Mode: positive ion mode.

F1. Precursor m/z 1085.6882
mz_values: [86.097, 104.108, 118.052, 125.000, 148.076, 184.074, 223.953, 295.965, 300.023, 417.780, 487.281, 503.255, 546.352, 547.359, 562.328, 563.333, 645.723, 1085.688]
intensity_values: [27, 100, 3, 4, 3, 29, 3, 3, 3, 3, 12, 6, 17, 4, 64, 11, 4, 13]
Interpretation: Tentative composition C52H108KN2O14P2+. This ion alone may not settle the call. Estimated probability 0.89. Observed at 296 s.
Peak formulas, by exact mass: 1085.688: C52H108KN2O14P2+ precursor | 104.108: C5H14NO+ | 86.097: C5H12N+

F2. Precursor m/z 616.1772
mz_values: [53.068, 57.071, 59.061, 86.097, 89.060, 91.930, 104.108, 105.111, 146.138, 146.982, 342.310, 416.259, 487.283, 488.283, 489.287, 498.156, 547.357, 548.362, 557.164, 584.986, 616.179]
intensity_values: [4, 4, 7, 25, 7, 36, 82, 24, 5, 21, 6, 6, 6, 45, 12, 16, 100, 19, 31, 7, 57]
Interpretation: Small ions: 104.108 C5H14NO+, 89.060 C4H9O2+, 86.097 C5H12N+, 59.061 C2H7N2+. Often a marker: 104.108 (choline), 86.097 (leucine or isoleucine immonium); isomers are possible. Observed at 297 s.

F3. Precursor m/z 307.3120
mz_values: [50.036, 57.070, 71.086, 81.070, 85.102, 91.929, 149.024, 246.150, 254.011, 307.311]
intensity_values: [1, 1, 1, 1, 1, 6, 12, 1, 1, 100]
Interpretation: Small ions: 85.102 C6H13+, 81.070 C6H9+, 71.086 C5H11+, 57.070 C4H9+. Observed at 297 s.

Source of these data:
Acquired on: Q-Exactive
Preparation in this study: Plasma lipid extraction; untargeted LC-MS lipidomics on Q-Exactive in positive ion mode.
This injection: run type: pooled QC
Data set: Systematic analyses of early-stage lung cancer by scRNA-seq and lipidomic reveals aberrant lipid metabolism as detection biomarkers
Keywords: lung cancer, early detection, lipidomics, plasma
